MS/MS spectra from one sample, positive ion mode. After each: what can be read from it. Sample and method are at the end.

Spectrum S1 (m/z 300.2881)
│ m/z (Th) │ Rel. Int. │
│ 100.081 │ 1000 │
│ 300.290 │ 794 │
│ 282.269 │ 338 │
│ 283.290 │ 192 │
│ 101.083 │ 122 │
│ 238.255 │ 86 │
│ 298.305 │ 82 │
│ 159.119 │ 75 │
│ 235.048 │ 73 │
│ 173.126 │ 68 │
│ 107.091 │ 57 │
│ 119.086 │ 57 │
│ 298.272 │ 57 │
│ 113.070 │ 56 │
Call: Ion formula C18H38NO2+; adduct and structure open. This scan alone may not settle the call. Much of the strong signal is not assigned to this ion. Eluted at 327 s.

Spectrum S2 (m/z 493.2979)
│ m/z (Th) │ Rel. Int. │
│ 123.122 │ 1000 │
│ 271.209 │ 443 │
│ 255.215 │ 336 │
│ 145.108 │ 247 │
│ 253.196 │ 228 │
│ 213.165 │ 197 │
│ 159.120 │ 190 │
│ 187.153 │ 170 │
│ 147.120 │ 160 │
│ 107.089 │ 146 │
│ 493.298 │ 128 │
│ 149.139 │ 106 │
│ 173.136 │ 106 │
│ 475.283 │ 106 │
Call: Ion formula probably C28H45O5S+. Eluted at 330 s.

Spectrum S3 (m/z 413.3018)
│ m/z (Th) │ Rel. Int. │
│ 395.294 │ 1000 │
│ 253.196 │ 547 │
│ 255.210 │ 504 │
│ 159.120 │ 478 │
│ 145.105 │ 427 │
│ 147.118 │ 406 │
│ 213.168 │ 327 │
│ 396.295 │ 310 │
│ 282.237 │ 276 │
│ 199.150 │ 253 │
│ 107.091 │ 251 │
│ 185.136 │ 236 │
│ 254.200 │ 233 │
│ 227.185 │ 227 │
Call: Precursor loses H2O to 395.294. Ion formula C27H41O3+; adduct and structure open. This scan alone may not settle the call. Much of the strong signal is not assigned to this ion. Eluted at 336 s.

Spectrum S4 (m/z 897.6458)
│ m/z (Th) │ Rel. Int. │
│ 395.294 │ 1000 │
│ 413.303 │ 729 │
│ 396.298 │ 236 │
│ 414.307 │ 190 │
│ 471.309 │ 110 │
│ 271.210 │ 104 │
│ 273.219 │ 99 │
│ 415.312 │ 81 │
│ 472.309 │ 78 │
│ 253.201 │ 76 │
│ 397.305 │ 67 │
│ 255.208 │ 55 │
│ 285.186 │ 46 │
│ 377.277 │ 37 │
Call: Ion formula probably C54H89O10+. Eluted at 337 s.
Structure candidates for C27H44O5 [2M+H]+, most likely first: 0.08 CC1CCC(C(C)C2CCC3C4C(O)CC5CC(O)CCC5(C)C4CC(O)C23C)OC1=O; 0.07 CC(=CCCC(C)C1CCC2C3C(O)CC4CC(O)CCC4(C)C3CC(O)C12C)C(=O)O; 0.85 other

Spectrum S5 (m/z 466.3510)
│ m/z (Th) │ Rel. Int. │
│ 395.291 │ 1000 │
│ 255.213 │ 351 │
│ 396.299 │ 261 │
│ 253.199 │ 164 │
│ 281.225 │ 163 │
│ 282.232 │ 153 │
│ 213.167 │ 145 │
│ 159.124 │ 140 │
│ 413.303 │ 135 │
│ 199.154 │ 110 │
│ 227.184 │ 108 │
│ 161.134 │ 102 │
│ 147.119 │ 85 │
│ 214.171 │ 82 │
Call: Ion formula probably C27H48NO5+. Class: Steroids and steroid derivatives. Eluted at 342 s.
Structure candidates for C27H44O5 [M+NH4]+, most likely first: 0.10 CC(C=CCC(C)C1CCC2C3C(O)CC4CC(O)CCC4(C)C3CC(O)C12C)C(=O)O; 0.08 CC(=CCCC(C)C1CCC2C3C(O)CC4CC(O)CCC4(C)C3CC(O)C12C)C(=O)O; 0.05 C=CCC1C(O)C2C(CC(O)C3(C)C(C(C)CCC(=O)O)CCC23)C2(C)CCC(O)CC12; 0.77 other

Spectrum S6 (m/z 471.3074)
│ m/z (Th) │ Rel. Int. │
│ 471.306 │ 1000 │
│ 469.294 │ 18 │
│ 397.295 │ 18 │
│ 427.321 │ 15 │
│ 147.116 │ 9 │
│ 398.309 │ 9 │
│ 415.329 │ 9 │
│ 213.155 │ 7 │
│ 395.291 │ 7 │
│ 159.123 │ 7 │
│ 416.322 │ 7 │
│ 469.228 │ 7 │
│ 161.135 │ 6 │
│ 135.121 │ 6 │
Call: Precursor loses CO2 to 427.321. Ion formula probably C27H44NaO5+. This scan alone may not settle the call. Eluted at 343 s.

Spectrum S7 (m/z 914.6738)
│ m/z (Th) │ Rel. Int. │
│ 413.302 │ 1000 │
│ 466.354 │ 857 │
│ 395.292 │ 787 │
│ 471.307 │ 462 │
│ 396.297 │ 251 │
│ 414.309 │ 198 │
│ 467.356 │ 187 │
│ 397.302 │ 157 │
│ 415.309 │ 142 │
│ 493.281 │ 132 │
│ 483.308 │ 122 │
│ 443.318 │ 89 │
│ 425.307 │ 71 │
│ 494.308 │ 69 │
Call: Ion C54H92NO10+, likely [2M+NH4]+ of C27H44O5; structure open. Class: Steroids and steroid derivatives. Another ion of the same compound would help confirm this. Eluted at 344 s.

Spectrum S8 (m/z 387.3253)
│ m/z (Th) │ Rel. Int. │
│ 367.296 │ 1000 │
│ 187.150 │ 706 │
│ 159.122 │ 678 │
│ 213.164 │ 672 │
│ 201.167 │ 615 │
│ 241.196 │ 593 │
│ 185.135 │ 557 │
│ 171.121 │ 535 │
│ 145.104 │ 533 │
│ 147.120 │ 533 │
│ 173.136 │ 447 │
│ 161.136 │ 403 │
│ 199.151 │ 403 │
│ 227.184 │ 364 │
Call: Ion formula probably C26H43O2+. Much of the strong signal is not assigned to this ion. Eluted at 344 s.

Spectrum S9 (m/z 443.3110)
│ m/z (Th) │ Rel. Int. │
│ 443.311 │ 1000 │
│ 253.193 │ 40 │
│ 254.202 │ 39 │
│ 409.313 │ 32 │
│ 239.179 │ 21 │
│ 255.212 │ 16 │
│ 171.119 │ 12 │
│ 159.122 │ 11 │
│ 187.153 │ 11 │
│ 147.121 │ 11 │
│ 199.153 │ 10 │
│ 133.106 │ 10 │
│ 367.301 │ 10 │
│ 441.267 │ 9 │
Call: Ion formula probably C28H43O4+. This scan alone may not settle the call. Eluted at 345 s.

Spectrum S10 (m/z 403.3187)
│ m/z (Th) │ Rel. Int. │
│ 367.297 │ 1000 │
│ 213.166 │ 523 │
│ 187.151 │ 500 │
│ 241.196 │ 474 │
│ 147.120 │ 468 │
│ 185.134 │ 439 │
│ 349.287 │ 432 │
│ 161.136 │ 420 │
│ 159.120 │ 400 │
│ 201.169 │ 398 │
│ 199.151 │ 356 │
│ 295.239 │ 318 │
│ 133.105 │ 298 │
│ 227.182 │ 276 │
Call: Precursor loses 2 H2O to 367.297, 3 H2O to 349.287. Ion formula probably C26H43O3+. Another ion of the same compound would help confirm this. Much of the strong signal is not assigned to this ion. Eluted at 347 s.

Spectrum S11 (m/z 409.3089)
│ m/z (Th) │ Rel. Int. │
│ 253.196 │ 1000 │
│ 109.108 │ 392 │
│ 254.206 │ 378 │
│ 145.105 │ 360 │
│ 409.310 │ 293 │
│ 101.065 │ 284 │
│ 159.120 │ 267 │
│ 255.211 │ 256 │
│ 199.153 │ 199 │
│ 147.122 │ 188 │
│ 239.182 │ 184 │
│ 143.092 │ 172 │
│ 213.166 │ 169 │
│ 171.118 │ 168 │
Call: Ion formula probably C28H41O2+. Much of the strong signal is not assigned to this ion. Eluted at 347 s.

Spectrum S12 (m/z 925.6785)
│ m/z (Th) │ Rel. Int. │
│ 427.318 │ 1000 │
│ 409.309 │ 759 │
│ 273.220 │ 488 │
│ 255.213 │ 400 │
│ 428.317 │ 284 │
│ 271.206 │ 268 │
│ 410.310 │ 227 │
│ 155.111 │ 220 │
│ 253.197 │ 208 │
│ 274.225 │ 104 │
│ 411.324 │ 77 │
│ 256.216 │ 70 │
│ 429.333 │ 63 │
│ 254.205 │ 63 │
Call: Ion formula probably C56H93O10+. This scan alone may not settle the call. Eluted at 349 s.

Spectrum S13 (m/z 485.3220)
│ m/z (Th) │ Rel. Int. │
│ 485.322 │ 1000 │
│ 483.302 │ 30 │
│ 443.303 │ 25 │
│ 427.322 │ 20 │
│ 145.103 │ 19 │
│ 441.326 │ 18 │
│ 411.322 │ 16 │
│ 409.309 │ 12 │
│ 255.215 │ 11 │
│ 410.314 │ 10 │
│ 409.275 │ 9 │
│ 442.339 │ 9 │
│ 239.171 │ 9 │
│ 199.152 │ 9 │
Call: Precursor loses C2H2O3 to 411.322. Ion formula probably C28H46NaO5+. This scan alone may not settle the call. Eluted at 350 s.

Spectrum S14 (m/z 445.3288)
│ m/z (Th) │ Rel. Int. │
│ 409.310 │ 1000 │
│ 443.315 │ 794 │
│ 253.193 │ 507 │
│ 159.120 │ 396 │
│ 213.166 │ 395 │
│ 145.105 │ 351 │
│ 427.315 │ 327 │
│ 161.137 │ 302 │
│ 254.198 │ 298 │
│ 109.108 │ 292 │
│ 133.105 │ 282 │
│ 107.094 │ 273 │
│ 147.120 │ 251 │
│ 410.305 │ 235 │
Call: Precursor loses 2 H2O to 409.310. Ion formula C28H45O4+; adduct and structure open. Much of the strong signal is not assigned to this ion. Eluted at 350 s.

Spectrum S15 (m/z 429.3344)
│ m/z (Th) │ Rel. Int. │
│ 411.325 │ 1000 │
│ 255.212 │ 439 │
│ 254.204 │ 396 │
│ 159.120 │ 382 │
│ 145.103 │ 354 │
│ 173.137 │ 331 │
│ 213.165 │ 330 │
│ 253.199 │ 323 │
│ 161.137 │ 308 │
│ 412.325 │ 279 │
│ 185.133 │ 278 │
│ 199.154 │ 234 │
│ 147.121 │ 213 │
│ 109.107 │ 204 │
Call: Precursor loses H2O to 411.325. Ion formula probably C28H45O3+. This scan alone may not settle the call. Much of the strong signal is not assigned to this ion. Eluted at 355 s.

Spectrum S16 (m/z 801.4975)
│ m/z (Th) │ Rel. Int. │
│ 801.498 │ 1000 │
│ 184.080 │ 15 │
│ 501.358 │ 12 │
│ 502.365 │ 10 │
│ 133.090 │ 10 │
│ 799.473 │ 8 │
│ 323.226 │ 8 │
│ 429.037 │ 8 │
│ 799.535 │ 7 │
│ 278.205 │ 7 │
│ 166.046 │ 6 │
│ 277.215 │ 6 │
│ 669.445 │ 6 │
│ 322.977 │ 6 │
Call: Ion formula probably C40H74NaO14+. Another ion of the same compound would help confirm this. Eluted at 366 s.

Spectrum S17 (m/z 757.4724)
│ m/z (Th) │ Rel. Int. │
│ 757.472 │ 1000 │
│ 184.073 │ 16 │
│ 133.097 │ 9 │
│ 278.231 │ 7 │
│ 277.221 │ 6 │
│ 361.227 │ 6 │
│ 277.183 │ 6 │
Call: Peaks explained: 278.231 C14H32NO4+, 184.073 C5H15NO4P+, 133.097 C5H13N2O2+. Ion formula probably C39H70N2O10P+. Eluted at 367 s.

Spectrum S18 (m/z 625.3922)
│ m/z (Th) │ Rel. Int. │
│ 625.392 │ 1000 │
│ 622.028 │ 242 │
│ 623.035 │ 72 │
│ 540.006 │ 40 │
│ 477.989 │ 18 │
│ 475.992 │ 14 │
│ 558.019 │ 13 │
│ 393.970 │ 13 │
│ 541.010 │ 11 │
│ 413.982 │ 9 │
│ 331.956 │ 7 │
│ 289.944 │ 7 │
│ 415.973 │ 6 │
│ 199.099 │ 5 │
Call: Ion formula probably C30H59NO10P+. What was isolated is the M+1 isotope of that ion. Eluted at 368 s.

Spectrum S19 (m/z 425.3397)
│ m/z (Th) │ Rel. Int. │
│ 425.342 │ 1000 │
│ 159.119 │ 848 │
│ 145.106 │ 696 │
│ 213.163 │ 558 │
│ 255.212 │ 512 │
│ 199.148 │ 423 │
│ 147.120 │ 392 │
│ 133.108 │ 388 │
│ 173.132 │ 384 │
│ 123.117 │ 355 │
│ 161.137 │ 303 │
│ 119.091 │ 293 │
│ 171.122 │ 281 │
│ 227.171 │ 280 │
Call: Ion formula probably C29H45O2+. Much of the strong signal is not assigned to this ion. Eluted at 371 s.

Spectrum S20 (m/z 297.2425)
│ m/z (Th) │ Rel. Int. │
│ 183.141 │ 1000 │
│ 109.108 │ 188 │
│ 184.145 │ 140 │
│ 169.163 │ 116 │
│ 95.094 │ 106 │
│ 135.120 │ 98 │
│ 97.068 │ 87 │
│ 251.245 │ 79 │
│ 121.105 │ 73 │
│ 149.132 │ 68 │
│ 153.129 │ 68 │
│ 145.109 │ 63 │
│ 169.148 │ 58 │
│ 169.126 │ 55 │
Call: Ion formula probably C18H33O3+. This scan alone may not settle the call. Much of the strong signal is not assigned to this ion. Eluted at 386 s.

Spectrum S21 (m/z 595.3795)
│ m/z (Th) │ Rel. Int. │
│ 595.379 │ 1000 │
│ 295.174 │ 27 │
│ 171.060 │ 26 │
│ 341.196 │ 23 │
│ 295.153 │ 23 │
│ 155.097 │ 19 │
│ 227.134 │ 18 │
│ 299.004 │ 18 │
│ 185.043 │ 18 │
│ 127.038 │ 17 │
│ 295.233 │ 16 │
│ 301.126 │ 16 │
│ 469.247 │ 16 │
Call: Ion C33H55O9+, likely [M+H]+ of C33H54O9; structure open. Another ion of the same compound would help confirm this. Eluted at 388 s.

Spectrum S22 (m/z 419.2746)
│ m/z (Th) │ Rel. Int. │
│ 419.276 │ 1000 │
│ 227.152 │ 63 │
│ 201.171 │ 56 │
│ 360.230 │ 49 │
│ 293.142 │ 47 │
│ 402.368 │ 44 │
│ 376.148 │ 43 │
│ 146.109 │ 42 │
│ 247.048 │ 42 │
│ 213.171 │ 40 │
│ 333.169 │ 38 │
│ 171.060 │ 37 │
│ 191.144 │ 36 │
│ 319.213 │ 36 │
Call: Ion formula probably C25H39O5+. This scan alone may not settle the call. Eluted at 391 s.

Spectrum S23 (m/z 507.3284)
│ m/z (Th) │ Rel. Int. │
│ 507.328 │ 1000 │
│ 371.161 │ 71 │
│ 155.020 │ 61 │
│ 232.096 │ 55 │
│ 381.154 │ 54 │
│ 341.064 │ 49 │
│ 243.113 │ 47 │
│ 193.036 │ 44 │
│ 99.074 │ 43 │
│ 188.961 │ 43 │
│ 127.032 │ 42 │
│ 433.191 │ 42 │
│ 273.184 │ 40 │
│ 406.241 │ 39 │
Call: Ion formula C27H48NaO7+; adduct and structure open. Another ion of the same compound would help confirm this. Eluted at 391 s.

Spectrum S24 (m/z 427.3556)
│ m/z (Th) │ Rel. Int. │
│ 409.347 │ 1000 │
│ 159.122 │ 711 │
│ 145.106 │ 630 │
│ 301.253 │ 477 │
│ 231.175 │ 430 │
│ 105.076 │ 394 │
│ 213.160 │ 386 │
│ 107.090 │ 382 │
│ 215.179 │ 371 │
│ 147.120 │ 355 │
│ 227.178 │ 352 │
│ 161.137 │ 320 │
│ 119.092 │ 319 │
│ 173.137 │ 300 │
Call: Precursor loses H2O to 409.347. Ion formula C29H47O2+; adduct and structure open. This scan alone may not settle the call. Much of the strong signal is not assigned to this ion. Eluted at 396 s.

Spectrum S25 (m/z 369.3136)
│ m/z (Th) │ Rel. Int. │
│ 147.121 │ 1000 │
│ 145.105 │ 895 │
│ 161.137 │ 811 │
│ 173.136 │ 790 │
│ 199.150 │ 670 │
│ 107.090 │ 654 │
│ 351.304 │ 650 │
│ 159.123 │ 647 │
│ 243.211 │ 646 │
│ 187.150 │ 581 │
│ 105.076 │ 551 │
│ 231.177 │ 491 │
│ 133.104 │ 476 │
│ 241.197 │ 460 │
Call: Precursor loses H2O to 351.304. Ion formula C26H41O+; adduct and structure open. This scan alone may not settle the call. Much of the strong signal is not assigned to this ion. Eluted at 405 s.

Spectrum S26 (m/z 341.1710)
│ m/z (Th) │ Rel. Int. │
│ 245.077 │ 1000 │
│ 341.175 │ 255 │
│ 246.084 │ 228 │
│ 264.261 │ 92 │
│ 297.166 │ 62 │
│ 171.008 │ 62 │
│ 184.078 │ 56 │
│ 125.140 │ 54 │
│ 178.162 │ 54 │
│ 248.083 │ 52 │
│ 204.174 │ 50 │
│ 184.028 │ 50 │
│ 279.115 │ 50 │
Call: Ion C19H26NaO4+, likely [M+Na]+ of C19H26O4; structure open. Eluted at 415 s.
Structure candidates for C19H26O4 [M+Na]+, most likely first: 0.42 CCCCOC(=O)c1ccccc1C(=O)OC1(C)CCCCC1; 0.11 CC(C)COC(=O)c1ccccc1C(=O)OC1(C)CCCCC1; 0.07 CCCCOC(=O)c1ccccc1C(=O)OC(C)C1CCCC1; 0.40 other

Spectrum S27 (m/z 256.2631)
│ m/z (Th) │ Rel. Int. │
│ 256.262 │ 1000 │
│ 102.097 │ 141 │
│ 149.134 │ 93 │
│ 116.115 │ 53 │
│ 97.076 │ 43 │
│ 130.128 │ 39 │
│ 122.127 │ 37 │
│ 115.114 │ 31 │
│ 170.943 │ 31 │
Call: Ion formula probably C16H34NO+. This scan alone may not settle the call. Eluted at 422 s.

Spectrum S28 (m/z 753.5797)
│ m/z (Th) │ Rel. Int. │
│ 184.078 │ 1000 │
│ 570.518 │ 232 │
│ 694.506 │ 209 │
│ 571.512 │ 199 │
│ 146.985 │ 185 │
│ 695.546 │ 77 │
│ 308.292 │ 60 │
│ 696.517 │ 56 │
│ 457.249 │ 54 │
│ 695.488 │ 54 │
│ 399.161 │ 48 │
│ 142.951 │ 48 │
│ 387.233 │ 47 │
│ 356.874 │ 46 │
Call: Precursor loses C3H9N to 694.506. Ion formula probably C41H83N2NaO6P+. Eluted at 444 s.

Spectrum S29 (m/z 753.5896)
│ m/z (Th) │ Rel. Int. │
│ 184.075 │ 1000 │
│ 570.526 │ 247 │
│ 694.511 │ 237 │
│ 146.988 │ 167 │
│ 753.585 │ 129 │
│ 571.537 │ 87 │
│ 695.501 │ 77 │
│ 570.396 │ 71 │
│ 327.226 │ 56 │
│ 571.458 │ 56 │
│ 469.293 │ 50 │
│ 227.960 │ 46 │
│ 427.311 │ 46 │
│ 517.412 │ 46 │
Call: Ion C43H82N2O6P+, likely [M+H]+ of C43H81N2O6P; structure open. Eluted at 465 s.

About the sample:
Source given for the study: animalia
Mass spectrometer: maXis
Preparation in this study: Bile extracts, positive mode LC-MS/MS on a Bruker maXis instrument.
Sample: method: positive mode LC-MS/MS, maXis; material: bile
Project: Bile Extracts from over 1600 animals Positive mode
